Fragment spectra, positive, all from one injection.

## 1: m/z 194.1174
++++ [> 50 %]: [135.0440 [C8H7O2+ (loss of C3H9N)]; 194.1176 [C11H16NO2+ (precursor)]]
+++ [20–50 %]: [58.0656 [C3H8N+ (loss of C8H8O2)]]
+ [≤ 5 %]: [107.0490 [C7H7O+ (loss of C4H9NO)]; 136.0474]
Assignment: Tentatively (4-carboxyphenyl)methyl-trimethylazanium, C[N+](C)(C)Cc1ccc(C(=O)O)cc1 (C11H16NO2, [M]+). Confidence 0.58. RT = 7.2 min.
Candidates for C11H16NO2 [M]+, with the chance of each: (4-carboxyphenyl)methyl-trimethylazanium, C[N+](C)(C)Cc1ccc(C(=O)O)cc1 (58%) | (3-carboxyphenyl)methyl-trimethylazanium, C[N+](C)(C)Cc1cccc(C(=O)O)c1 (6%) | something else (36%)

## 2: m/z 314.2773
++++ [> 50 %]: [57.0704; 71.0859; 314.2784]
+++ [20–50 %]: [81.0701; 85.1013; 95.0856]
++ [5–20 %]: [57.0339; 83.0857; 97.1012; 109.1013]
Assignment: Ion formula probably C19H37O3+. The selected precursor is its M+1 isotope peak. Confidence 0.75. RT = 7.2 min

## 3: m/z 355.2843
++++ [> 50 %]: [67.0546 [C5H7+]; 69.0702 [C5H9+]; 81.0701 [C6H9+]; 95.0856 [C7H11+]; 109.1012 [C8H13+]; 263.2371 [C18H31O+ (loss of C3H8O3)]]
+++ [20–50 %]: [83.0857 [C6H11+]; 121.1011 [C9H13+]; 245.2269 [C18H29+ (loss of C3H10O4)]; 337.2740 [C21H37O3+ (loss of H2O)]]
Assignment: C21H39O4+; most likely C21H38O4 as [M+H]+. No structure assigned. Confidence 0.97. RT = 7.2 min

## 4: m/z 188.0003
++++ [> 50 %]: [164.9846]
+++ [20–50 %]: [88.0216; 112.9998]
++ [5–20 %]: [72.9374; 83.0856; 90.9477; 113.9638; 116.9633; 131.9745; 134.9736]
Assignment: Likely inorganic or metal-containing ion. Confidence 0.80. RT = 7.2 min

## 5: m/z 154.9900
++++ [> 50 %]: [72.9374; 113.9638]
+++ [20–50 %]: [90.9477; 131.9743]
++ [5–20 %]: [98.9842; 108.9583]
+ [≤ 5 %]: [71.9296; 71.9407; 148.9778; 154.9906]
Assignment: Likely inorganic or metal-containing ion. Confidence 0.80. RT = 7.3 min

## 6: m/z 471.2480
++++ [> 50 %]: [134.9816 [CH5NaO4P+]; 471.2475 [C22H41NaO7P+ (precursor)]]
++ [5–20 %]: [69.9159; 90.9765; 337.2734 [C21H37O3+ (loss of CH4NaO4P)]]
+ [≤ 5 %]: [53.0571]
Assignment: C22H41NaO7P+; most likely C22H41O7P as [M+Na]+. No structure assigned. Class: Glycerophospholipids. This scan alone may not settle the call. Confidence 0.90. RT = 7.3 min.
Candidates for C22H41O7P [M+Na]+, with the chance of each: CCCCCC=CCC=CCCCCCCCC(=O)OCC(O)COP(=O)(O)OC (37%) | CCCCCC=CCC=CCCCCCCCC(=O)OC(CO)COP(=O)(O)OC (in silico) (4%) | something else (59%)

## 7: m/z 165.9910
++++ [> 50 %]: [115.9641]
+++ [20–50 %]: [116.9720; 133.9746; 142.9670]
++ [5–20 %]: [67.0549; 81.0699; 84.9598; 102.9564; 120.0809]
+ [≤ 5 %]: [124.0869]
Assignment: Likely inorganic or metal-containing ion. Confidence 0.80. RT = 7.3 min

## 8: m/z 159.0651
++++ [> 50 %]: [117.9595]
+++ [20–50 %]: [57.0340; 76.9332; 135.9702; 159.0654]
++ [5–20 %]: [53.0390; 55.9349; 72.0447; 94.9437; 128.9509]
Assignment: C7H11O4+; most likely C7H10O4 as [M+H]+. No structure assigned. RT = 7.3 min

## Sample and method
Organism or sample type: Mus musculus
Mass spectrometer: Q Exactive
This injection: method: reverse phase C18, positive ESI, Q Exactive; extract: methanol-water (1:1); material: jejunum
Study: ABX 3D Mouse Plates 1-16
Tags: 3DMouse
